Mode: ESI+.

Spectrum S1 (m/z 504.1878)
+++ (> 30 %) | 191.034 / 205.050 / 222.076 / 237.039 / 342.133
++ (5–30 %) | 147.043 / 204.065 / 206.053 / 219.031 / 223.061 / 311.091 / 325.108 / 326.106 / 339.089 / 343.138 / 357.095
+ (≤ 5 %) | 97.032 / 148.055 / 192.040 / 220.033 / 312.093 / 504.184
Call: Likely formula C25H29NO10 ([M+H]+, ion C25H30NO10+). Estimated probability 0.84. Retention 3.7 min.
Annotated peaks: 191.034: C10H7O4+; 204.065: C11H10NO3+; 205.050: C11H9O4+; 222.076: C11H12NO4+; 223.061: C11H11O5+; 237.039: C11H9O6+; 311.091: C18H15O5+; 325.108: C19H17O5+; 339.089: C19H15O6+; 342.133: C19H20NO5+; 504.184: C25H30NO10+ precursor

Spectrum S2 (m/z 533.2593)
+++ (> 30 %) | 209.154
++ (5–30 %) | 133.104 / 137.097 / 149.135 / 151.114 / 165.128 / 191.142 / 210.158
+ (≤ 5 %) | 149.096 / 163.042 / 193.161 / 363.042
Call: Likely formula C25H40O12 ([M+H]+, ion C25H41O12+). Likely class: Fatty Acyls. A better scan would help confirm this. Estimated probability 0.89. Retention 3.7 min.
Annotated peaks: 137.097: C9H13O+; 165.128: C11H17O+; 209.154: C13H21O2+

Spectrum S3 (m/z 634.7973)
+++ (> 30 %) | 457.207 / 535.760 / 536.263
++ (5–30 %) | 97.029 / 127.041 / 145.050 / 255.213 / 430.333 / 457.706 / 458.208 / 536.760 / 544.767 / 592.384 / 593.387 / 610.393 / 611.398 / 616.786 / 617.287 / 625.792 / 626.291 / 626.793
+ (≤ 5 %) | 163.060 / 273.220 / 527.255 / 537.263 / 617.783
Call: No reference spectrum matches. No confident formula. Losses from the precursor: H2O to 616.786. By mass alone: 97.029 C5H5O2+. Retention 3.8 min.

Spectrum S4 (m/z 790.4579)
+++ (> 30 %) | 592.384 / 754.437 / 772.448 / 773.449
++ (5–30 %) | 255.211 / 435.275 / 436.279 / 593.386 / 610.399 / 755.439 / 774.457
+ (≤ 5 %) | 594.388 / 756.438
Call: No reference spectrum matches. No confident formula. Losses from the precursor: H2O to 772.448, 2 H2O to 754.437. Retention 3.8 min.

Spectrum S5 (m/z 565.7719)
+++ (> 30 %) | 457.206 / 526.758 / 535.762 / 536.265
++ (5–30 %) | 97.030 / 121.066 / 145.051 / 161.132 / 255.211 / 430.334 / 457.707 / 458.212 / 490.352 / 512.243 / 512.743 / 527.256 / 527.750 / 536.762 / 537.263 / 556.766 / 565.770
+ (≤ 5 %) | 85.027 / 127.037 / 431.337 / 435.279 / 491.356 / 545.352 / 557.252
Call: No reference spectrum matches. No confident formula. Losses from the precursor: CH2O to 535.762. By mass alone: 121.066 C8H9O+. Retention 4.2 min.

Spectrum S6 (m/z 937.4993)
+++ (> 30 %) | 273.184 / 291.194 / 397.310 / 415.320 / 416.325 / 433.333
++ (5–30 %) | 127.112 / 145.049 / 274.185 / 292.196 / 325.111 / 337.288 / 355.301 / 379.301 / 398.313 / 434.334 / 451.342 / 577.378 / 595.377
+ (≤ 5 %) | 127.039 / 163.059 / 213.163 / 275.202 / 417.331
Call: Tentatively Macrostemonoside J, CC(CCC1(O)OC2CC3C4CCC5CC(OC6OC(CO)C(O)C(O)C6OC6OC(CO)C(O)C(O)C6O)C(O)CC5(C)C4CCC3(C)C2C1C)COC1OC(CO)C(O)C(O)C1O or a related isomer (C45H76O20, [M+H]+). Estimated probability 0.55. Retention 4.3 min.
Annotated peaks: 127.039: C6H7O3+; 127.112: C8H15O+; 145.049: C6H9O4+; 275.202: C18H27O2+; 355.301: C25H39O+; 379.301: C27H39O+; 397.310: C27H41O2+; 415.320: C27H43O3+; 433.333: C27H45O4+; 451.342: C27H47O5+; 577.378: C33H53O8+

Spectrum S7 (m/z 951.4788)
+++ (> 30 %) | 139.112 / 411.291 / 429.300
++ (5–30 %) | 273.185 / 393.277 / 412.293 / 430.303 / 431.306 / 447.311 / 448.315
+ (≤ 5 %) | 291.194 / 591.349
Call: Likely formula C45H74O21 ([M+H]+, ion C45H75O21+). Likely class: Steroids and steroid derivatives. Estimated probability 0.80. Retention 4.4 min.
Annotated peaks: 139.112: C9H15O+; 273.185: C18H25O2+; 411.291: C27H39O3+; 429.300: C27H41O4+; 447.311: C27H43O5+

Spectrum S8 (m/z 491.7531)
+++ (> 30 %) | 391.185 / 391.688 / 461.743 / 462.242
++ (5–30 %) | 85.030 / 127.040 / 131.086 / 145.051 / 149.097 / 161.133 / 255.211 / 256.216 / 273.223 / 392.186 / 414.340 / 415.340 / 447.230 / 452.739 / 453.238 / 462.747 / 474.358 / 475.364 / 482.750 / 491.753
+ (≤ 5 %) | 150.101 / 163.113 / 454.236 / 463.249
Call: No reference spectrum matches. No confident formula. Losses from the precursor: CH2O to 461.743. By mass alone: 161.133 C12H17+, 131.086 C10H11+, 127.040 C6H7O3+. Retention 4.5 min.

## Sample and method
Source given for the study: food metagenome
MS platform: maXis
Sample metadata: extract: ethanol-water (19:1); food category: food_source_plant; setting: solid material, frozen; material: Tomatoes_raw; method: C18 reverse phase UHPLC, ESI positive, Bruker maXis impact HD
Title: GFOP - Food - Beverage - Data set 1
Keywords: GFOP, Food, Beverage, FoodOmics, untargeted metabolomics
